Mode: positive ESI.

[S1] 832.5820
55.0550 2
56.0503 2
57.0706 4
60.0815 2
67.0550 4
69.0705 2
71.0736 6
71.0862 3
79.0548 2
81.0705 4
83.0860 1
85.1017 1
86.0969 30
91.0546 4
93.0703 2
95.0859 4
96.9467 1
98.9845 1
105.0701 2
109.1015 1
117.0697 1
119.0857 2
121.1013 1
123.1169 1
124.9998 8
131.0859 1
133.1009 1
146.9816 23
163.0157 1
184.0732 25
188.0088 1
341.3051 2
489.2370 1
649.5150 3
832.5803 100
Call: Best ion formula, uncertain: C46H84NNaO8P+. Confidence 0.57. Elutes at 880 s.
Assigned peaks: m/z 832.5803 C46H84NNaO8P+ (precursor) | m/z 341.3051 C21H41O3+ | m/z 146.9816 C2H5NaO4P+ | m/z 119.0857 C9H11+ | m/z 109.1015 C8H13+ | m/z 105.0701 C8H9+ | m/z 95.0859 C7H11+ | m/z 93.0703 C7H9+ | m/z 91.0546 C7H7+ | m/z 86.0969 C5H12N+ | m/z 85.1017 C6H13+ | m/z 81.0705 C6H9+ | m/z 79.0548 C6H7+ | m/z 71.0862 C5H11+ | m/z 69.0705 C5H9+ | m/z 67.0550 C5H7+ | m/z 60.0815 C3H10N+ | m/z 57.0706 C4H9+ | m/z 56.0503 C3H6N+ | m/z 55.0550 C4H7+

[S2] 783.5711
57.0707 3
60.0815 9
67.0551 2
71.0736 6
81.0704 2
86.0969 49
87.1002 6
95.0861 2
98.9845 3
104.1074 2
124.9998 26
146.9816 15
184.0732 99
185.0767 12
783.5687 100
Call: Best ion formula, uncertain: C42H82NNaO8P+. What was isolated is the M+1 isotope of that ion. Confidence 0.72. Elutes at 881 s.

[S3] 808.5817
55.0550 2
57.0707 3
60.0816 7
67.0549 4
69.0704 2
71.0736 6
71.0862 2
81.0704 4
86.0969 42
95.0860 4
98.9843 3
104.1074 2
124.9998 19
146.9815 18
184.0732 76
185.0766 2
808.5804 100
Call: Best ion formula, uncertain: C44H84NNaO8P+. Confidence 0.52. Elutes at 881 s.
Assigned peaks: m/z 808.5804 C44H84NNaO8P+ (precursor) | m/z 146.9815 C2H5NaO4P+ | m/z 95.0860 C7H11+ | m/z 86.0969 C5H12N+ | m/z 81.0704 C6H9+ | m/z 67.0549 C5H7+ | m/z 60.0816 C3H10N+ | m/z 57.0707 C4H9+

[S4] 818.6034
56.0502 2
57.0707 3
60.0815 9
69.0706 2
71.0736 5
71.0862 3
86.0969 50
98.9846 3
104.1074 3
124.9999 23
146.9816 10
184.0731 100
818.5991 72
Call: By mass alone: 86.0969 C5H12N+, 60.0815 C3H10N+. Elutes at 881 s.

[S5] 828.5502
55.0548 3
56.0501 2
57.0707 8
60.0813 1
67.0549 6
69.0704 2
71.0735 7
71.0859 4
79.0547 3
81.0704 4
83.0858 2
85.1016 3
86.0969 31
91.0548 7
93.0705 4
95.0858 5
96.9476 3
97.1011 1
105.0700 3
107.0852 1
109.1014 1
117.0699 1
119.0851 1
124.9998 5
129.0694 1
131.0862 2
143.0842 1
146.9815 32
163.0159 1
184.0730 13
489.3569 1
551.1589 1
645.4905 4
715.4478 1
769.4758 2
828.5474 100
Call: By mass alone: 131.0862 C10H11+, 105.0700 C8H9+, 95.0858 C7H11+, 93.0705 C7H9+, 91.0548 C7H7+, 86.0969 C5H12N+, 85.1016 C6H13+, 83.0858 C6H11+, 81.0704 C6H9+, 79.0547 C6H7+, 71.0859 C5H11+, 67.0549 C5H7+, 56.0501 C3H6N+, 55.0548 C4H7+. Possible markers: 91.0548 (benzyl or tropylium). Elutes at 881 s.

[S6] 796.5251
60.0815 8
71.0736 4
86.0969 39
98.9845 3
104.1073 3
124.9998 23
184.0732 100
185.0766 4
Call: Probably PC 34:2, C42H80NO8P, as [M+K]+. Another ion of the same compound would help confirm this. Confidence 0.82. Elutes at 882 s.
Assigned peaks: m/z 86.0969 C5H12N+ | m/z 60.0815 C3H10N+

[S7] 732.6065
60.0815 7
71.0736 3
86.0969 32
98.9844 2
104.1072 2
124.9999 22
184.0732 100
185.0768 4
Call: Best ion formula, uncertain: C41H84N2O6P+. What was isolated is the M+1 isotope of that ion. Confidence 0.81. Elutes at 887 s.

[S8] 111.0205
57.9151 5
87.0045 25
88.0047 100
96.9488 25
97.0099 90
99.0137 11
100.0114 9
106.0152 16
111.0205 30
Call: Best ion formula, uncertain: C2H8O3P+. A better scan would help confirm this. Much of the strong signal is not assigned to this ion. Elutes at 889 s.

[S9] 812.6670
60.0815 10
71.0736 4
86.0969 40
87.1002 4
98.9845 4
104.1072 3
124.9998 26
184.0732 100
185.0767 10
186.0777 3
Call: By mass alone: 86.0969 C5H12N+, 60.0815 C3H10N+. Elutes at 891 s.

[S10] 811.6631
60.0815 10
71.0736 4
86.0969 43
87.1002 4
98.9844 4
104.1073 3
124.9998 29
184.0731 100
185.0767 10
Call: By mass alone: 86.0969 C5H12N+, 60.0815 C3H10N+. Elutes at 895 s.

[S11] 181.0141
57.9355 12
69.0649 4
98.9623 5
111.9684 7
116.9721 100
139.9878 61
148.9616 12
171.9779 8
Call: Likely inorganic or metal-containing ion. Confidence 0.80. Elutes at 895 s.

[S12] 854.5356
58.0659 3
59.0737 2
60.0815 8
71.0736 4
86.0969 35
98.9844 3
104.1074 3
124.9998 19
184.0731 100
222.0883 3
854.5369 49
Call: By mass alone: 86.0969 C5H12N+, 60.0815 C3H10N+. Elutes at 896 s.

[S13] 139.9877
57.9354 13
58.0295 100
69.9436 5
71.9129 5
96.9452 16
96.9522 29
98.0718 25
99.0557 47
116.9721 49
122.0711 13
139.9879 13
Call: Likely inorganic or metal-containing ion. A better scan would help confirm this. Confidence 0.78. Elutes at 898 s.

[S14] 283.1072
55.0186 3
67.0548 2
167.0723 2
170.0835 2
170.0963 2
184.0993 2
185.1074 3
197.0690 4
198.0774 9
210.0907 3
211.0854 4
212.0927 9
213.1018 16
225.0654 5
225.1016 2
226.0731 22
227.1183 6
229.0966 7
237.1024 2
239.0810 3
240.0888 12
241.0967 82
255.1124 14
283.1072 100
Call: The ion is C16H15N2O3+. Elutes at 899 s.

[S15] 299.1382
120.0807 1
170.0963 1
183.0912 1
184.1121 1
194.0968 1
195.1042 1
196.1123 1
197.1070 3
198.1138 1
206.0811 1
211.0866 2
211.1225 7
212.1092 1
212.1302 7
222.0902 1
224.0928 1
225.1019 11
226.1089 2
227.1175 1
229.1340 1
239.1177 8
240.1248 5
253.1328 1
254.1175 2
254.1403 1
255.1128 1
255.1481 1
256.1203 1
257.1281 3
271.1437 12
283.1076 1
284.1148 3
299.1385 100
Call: Likely formula C17H18N2O3 ([M+H]+, ion C17H19N2O3+). Elutes at 899 s.

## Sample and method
Organism or sample type: Homo sapiens
Study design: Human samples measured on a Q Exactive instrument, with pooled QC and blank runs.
Method: Q Exactive
Dataset: data grenoble-08-06-2020-blabla
Keywords: chu
Accession: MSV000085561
